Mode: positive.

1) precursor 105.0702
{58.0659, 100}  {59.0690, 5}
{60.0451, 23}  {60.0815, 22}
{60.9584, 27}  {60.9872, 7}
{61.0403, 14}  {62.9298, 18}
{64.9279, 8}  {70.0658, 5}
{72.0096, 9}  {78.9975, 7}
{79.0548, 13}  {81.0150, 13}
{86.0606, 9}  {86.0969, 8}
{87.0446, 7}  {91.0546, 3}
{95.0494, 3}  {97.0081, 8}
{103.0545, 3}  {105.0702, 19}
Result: The ion is C8H9+. Possibly formed in the source. Much of the strong signal is not assigned to this ion. tR 375 s.

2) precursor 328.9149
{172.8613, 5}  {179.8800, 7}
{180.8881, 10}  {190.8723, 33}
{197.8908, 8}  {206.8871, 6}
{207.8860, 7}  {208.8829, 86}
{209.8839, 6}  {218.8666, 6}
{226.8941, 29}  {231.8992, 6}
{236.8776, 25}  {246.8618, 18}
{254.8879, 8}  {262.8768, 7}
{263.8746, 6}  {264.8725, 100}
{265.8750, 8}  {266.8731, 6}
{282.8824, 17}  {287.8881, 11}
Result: Likely inorganic or metal-containing ion. Confidence 0.80. tR 376 s.

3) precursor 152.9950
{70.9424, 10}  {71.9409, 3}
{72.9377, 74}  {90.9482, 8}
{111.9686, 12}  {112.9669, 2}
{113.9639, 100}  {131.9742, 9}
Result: Likely inorganic or metal-containing ion. Confidence 0.80. tR 377 s.

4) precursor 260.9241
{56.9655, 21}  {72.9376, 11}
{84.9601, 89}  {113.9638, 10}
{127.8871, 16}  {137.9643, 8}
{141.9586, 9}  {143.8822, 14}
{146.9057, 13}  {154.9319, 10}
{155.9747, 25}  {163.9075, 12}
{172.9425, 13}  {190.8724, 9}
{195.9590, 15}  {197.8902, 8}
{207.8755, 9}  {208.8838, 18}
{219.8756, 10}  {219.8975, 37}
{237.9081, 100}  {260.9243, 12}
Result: Likely inorganic or metal-containing ion. Confidence 0.80. tR 377 s.

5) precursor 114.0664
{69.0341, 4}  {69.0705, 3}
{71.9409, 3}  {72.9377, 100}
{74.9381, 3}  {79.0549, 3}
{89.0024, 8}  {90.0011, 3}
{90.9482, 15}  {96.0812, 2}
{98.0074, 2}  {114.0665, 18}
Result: Best ion formula, uncertain: C4H8N3O+. Much of the strong signal is not assigned to this ion. tR 378 s.

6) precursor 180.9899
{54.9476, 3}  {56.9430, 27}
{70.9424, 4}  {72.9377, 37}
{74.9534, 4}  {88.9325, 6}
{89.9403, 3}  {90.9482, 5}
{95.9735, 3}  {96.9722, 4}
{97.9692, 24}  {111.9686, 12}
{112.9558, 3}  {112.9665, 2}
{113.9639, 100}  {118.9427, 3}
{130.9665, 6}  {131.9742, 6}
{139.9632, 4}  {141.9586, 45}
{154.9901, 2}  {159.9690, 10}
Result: Likely inorganic or metal-containing ion. Confidence 0.80. tR 379 s.

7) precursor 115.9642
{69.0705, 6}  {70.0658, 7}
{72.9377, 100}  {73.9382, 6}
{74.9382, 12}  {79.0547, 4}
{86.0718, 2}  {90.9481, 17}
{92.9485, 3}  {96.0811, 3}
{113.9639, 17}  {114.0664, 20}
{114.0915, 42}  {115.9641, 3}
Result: No annotation. tR 380 s.

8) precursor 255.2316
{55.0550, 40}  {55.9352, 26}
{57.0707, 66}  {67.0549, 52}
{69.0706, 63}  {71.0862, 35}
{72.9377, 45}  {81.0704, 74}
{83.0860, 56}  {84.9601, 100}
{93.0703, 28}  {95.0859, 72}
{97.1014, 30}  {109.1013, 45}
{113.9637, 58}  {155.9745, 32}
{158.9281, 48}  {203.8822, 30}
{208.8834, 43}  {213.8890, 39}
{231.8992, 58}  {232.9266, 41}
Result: The ion is C16H31O2+. Confidence 1.00. tR 380 s.
Peak formulas, by exact mass: m/z 55.0550 C4H7+; m/z 57.0707 C4H9+ loss of C12H22O2; m/z 67.0549 C5H7+ loss of C11H24O2; m/z 69.0706 C5H9+ loss of C11H22O2; m/z 71.0862 C5H11+ loss of C11H20O2; m/z 81.0704 C6H9+ loss of C10H22O2; m/z 83.0860 C6H11+ loss of C10H20O2; m/z 93.0703 C7H9+ loss of C9H22O2; m/z 95.0859 C7H11+ loss of C9H20O2; m/z 97.1014 C7H13+ loss of C9H18O2; m/z 109.1013 C8H13+ loss of C8H18O2

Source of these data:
Source: Mus musculus
Mass spectrometer: Q Exactive
Preparation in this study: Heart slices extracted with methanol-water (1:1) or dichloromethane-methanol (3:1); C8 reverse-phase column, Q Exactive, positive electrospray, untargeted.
Sample: material: heart slices; extract: methanol-water (1:1); method: C8 column, positive mode, Q Exactive; latitude and longitude as deposited: 35.19 N, 97.44 W
Title: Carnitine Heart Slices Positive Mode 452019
